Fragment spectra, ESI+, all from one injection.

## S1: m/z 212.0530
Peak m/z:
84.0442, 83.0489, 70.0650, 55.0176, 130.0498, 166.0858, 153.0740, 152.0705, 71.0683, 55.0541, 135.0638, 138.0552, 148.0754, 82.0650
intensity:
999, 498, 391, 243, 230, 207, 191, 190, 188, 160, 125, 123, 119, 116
[M+Na]+ of C7H11NO5; best candidate, uncertain: 4-(1-carboxyethylamino)-4-oxobutanoic acid, CC(NC(=O)CCC(=O)O)C(=O)O. Another ion of the same compound would help confirm this. RT = 1.4 min.
Fragment ions: 138.0552 C7H8NO2+ (loss of H3NaO3); 130.0498 C5H8NO3+ (loss of C2H3NaO2); 84.0442 C4H6NO+ (loss of C3H5NaO4); 83.0489 C5H7O+ (loss of C2H4NNaO4); 82.0650 C5H8N+ (loss of C2H3NaO5); 70.0650 C4H8N+ (loss of C3H3NaO5); 55.0541 C4H7+ (loss of C3H4NNaO5); 55.0176 C3H3O+ (loss of C4H8NNaO4)

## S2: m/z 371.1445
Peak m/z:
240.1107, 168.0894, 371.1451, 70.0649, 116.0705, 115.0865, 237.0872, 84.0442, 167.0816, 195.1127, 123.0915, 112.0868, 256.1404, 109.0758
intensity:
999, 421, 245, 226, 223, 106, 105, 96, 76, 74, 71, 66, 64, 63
Small ions: 167.0816 C8H11N2O2+, 123.0915 C7H11N2+, 116.0705 C5H10NO2+, 115.0865 C5H11N2O+, 112.0868 C5H10N3+, 109.0758 C6H9N2+, 84.0442 C4H6NO+, 70.0649 C4H8N+. Commonly read as 70.0649 (proline immonium), though other structures fit. Tentative formulas, best first: C16H23N2O8+, score 0.48. RT = 1.4 min

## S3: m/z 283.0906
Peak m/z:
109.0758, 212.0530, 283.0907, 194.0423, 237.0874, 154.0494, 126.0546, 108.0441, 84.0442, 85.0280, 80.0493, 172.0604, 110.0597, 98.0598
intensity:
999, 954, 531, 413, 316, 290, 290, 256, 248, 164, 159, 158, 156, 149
Tentative composition C10H16N2NaO6+. Another ion of the same compound would help confirm this. RT = 1.4 min.
Fragment ions: 283.0907 C10H16N2NaO6+ precursor; 212.0530 C7H11NNaO5+ (loss of C3H5NO); 194.0423 C7H9NNaO4+ (loss of C3H7NO2); 172.0604 C7H10NO4+ (loss of C3H6NNaO2); 154.0494 C7H8NO3+ (loss of C3H8NNaO3); 126.0546 C6H8NO2+ (loss of C4H8NNaO4); 110.0597 C6H8NO+ (loss of C4H8NNaO5); 109.0758 C6H9N2+ (loss of C4H7NaO6); 108.0441 C6H6NO+ (loss of C4H10NNaO5); 98.0598 C5H8NO+ (loss of C5H8NNaO5); 85.0280 C4H5O2+ (loss of C6H11N2NaO4); 84.0442 C4H6NO+ (loss of C6H10NNaO5); 80.0493 C5H6N+

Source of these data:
Source: Amycolatopsis japonicum
MS platform: Orbitrap ID-X
Preparation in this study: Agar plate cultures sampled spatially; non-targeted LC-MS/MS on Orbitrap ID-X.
Run details: setting: agar plate
Dataset: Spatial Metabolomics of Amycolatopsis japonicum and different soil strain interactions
